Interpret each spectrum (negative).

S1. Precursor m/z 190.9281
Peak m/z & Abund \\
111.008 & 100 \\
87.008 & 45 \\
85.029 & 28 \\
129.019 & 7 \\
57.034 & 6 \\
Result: Reads as inorganic or metal-containing ion. This scan alone may not settle the call. The spectrum may be mixed. RT 186 s. Energy setting: 57.

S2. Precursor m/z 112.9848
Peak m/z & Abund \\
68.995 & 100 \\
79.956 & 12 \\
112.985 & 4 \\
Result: Tentatively Trifluoroacetic acid, O=C(O)C(F)(F)F (C2HF3O2, [M-H]-). RT 187 s. Energy setting: 57.
Candidates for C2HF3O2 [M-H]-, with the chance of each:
- 0.60 Trifluoroacetic acid, O=C(O)C(F)(F)F
- 0.40 not listed
Assigned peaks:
- 68.995 = CF3- (loss of CO2)
- 112.985 = C2F3O2- precursor

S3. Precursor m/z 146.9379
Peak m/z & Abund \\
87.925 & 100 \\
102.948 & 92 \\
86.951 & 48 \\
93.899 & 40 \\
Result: Reads as inorganic or metal-containing ion. RT 187 s. Energy setting: 57.

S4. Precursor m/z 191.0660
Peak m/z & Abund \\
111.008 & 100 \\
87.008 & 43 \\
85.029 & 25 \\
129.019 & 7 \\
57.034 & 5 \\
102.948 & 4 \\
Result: Ion formula probably C6H11N2O5-. The spectrum may be mixed. RT 187 s. Energy setting: 57.
Assigned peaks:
- 57.034 = C3H5O-
- 85.029 = C4H5O2-
- 87.008 = C3H3O3-
- 111.008 = C5H3O3- (loss of CH8N2O2)
- 129.019 = C5H5O4- (loss of CH6N2O)

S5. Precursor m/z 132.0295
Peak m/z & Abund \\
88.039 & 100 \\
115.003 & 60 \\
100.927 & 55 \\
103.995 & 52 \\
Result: Tentatively Aspartic acid, NC(CC(=O)O)C(=O)O (C4H7NO4, [M-H]-). RT 187 s. Energy setting: 57.
Candidates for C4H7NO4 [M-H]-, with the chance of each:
- 0.60 Aspartic acid, NC(CC(=O)O)C(=O)O
- 0.05 Iminodiacetic acid, O=C(O)CNCC(=O)O
- 0.35 not listed
Assigned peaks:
- 88.039 = C3H6NO2- (loss of CO2)
- 115.003 = C4H3O4- (loss of NH3)

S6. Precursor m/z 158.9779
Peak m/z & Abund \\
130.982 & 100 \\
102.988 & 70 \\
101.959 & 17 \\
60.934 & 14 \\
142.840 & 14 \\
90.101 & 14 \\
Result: Probably not a sample metabolite as such: magnesium adduct ion, MgC3H3O6-. This scan alone may not settle the call. RT 190 s. Energy setting: 57.

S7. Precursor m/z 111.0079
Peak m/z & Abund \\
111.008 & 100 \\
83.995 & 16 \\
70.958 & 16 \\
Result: Composition C5H3O3-; not identified further. This scan alone may not settle the call. RT 190 s. Energy setting: 57.

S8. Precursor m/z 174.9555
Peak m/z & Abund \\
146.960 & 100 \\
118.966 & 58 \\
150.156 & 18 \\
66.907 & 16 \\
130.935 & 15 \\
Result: Reads as inorganic or metal-containing ion. RT 190 s. Energy setting: 57.

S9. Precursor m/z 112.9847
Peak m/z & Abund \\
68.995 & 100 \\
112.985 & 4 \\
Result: Tentatively Trifluoroacetic acid, O=C(O)C(F)(F)F (C2HF3O2, [M-H]-). RT 191 s. Energy setting: 57.
Candidates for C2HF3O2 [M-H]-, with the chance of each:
- 0.60 Trifluoroacetic acid, O=C(O)C(F)(F)F
- 0.40 not listed
Assigned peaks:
- 68.995 = CF3- (loss of CO2)
- 112.985 = C2F3O2- precursor

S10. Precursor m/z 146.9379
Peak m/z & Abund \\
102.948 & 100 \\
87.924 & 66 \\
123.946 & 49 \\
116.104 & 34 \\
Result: Probably not a sample metabolite as such: iron adduct ion, FeC2H3O4-. RT 191 s. Energy setting: 57.

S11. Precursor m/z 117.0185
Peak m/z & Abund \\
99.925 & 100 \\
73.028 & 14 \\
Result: Composition C4H5O4-; not identified further. The spectrum may be mixed. RT 191 s. Energy setting: 57.

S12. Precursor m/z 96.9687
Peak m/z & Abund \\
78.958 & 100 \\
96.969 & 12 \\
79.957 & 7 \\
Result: Ion formula probably CH2ClO3-. This scan alone may not settle the call. RT 191 s. Energy setting: 57.
Assigned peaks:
- 78.958 = CClO2- (loss of H2O)
- 96.969 = CH2ClO3- precursor

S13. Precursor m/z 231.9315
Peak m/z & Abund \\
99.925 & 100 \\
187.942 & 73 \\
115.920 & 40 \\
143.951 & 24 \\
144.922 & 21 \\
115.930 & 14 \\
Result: Reads as inorganic or metal-containing ion. RT 191 s. Energy setting: 57.

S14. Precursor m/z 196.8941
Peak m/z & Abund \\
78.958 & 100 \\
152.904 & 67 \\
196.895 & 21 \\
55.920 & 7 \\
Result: Reads as inorganic or metal-containing ion. This scan alone may not settle the call. RT 192 s. Energy setting: 57.

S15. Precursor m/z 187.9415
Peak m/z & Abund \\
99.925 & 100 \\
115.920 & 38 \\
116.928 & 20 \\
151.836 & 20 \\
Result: Reads as inorganic or metal-containing ion. RT 192 s. Energy setting: 57.

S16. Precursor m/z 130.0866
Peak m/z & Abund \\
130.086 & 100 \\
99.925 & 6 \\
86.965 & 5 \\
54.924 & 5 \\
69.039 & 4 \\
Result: Ion formula probably C6H12NO2-. This scan alone may not settle the call. RT 192 s. Energy setting: 57.

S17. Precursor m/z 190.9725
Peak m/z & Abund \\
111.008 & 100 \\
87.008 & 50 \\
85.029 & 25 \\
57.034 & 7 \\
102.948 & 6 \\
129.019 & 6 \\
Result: No confident formula. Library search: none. The spectrum may be mixed. RT 193 s. Energy setting: 57.

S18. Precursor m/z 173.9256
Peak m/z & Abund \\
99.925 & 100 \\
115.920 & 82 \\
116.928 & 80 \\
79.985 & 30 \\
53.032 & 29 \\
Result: Reads as metal adduct ion. RT 193 s. Energy setting: 57.

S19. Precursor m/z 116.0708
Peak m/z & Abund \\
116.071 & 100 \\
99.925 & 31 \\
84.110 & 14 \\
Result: Composition C5H10NO2-; not identified further. This scan alone may not settle the call. RT 194 s. Energy setting: 57.

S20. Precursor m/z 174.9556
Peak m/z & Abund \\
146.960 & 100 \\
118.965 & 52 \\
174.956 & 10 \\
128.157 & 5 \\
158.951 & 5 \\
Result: Reads as inorganic or metal-containing ion. This scan alone may not settle the call. RT 194 s. Energy setting: 57.

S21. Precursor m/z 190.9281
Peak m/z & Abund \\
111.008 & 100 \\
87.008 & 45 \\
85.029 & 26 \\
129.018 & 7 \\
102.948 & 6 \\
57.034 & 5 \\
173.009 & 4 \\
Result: Reads as inorganic or metal-containing ion. This scan alone may not settle the call. The spectrum may be mixed. RT 195 s. Energy setting: 57.

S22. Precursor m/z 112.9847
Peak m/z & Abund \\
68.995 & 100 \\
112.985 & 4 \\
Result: Likely Trifluoroacetic acid, O=C(O)C(F)(F)F (C2HF3O2, [M-H]-). This scan alone may not settle the call. RT 195 s. Energy setting: 57.
Candidates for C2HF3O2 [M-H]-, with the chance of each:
- 0.77 Trifluoroacetic acid, O=C(O)C(F)(F)F
- 0.23 not listed
Assigned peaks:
- 68.995 = CF3- (loss of CO2)
- 112.985 = C2F3O2- precursor

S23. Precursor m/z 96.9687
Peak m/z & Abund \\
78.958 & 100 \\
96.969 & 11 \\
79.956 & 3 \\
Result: Ion formula probably CH2ClO3-. This scan alone may not settle the call. RT 195 s. Energy setting: 57.
Assigned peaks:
- 78.958 = CClO2- (loss of H2O)
- 96.969 = CH2ClO3- precursor

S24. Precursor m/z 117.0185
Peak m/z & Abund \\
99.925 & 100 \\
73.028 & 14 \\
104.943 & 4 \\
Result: Ion formula probably C4H5O4-. The spectrum may be mixed. RT 195 s. Energy setting: 57.

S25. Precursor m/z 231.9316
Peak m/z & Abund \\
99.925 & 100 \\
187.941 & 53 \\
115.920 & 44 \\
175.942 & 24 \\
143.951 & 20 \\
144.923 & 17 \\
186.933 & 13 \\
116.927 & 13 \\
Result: Reads as inorganic or metal-containing ion. RT 196 s. Energy setting: 57.

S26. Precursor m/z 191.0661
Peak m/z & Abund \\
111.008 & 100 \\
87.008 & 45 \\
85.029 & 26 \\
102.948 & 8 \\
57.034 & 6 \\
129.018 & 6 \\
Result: Ion formula probably C6H11N2O5-. The spectrum may be mixed. RT 196 s. Energy setting: 57.
Assigned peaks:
- 57.034 = C3H5O-
- 85.029 = C4H5O2-
- 87.008 = C3H3O3-
- 111.008 = C5H3O3- (loss of CH8N2O2)
- 129.018 = C5H5O4- (loss of CH6N2O)

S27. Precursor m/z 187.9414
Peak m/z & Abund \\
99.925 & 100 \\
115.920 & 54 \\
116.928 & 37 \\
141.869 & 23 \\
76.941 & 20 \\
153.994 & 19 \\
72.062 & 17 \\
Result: Reads as inorganic or metal-containing ion. RT 196 s. Energy setting: 57.

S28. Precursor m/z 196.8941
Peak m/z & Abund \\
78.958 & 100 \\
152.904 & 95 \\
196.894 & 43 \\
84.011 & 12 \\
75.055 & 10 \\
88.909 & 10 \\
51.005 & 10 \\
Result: Reads as inorganic or metal-containing ion. RT 196 s. Energy setting: 57.

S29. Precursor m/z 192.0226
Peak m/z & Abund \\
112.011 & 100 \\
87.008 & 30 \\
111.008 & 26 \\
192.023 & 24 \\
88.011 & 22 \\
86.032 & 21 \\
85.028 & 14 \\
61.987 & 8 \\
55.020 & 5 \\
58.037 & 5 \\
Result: Composition C6H7O7-; not identified further. The selected precursor is its M+1 isotope peak. RT 196 s. Energy setting: 57.

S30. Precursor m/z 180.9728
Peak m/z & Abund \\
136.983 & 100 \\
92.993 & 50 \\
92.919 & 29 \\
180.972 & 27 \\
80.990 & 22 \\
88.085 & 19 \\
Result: Likely Trifluoroacetic acid, O=C(O)C(F)(F)F (C2HF3O2, [M-H+HCOONa]-). Another ion of the same compound would help confirm this. RT 197 s. Energy setting: 57.
Assigned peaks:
- 136.983 = C2HF3NaO2- (loss of CO2)
- 180.972 = C3HF3NaO4- precursor

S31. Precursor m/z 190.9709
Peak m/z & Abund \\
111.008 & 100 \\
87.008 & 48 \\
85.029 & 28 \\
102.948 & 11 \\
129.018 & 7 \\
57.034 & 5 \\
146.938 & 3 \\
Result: No confident formula. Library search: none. The spectrum may be mixed. RT 197 s. Energy setting: 57.

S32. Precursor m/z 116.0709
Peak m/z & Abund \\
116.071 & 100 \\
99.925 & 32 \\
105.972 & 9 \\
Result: Composition C5H10NO2-; not identified further. This scan alone may not settle the call. RT 198 s. Energy setting: 57.

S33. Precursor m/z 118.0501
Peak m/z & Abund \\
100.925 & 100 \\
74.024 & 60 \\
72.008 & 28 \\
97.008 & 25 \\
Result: Composition C4H8NO3-; not identified further. RT 198 s. Energy setting: 57.

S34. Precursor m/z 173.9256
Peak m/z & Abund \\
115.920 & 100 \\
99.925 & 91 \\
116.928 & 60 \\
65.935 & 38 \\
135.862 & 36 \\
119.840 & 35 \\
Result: Reads as metal adduct ion. RT 199 s. Energy setting: 57.

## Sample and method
Mass spectrometer: Thermo Q Exactive HF hybrid Orbitrap
Sample metadata: dose: 20 µM; run type: medium control; medium: Brain Heart Infusion; material: bacterial growth medium; treatment: Memantinehydrochloride; sample source: bacterial growth media
Data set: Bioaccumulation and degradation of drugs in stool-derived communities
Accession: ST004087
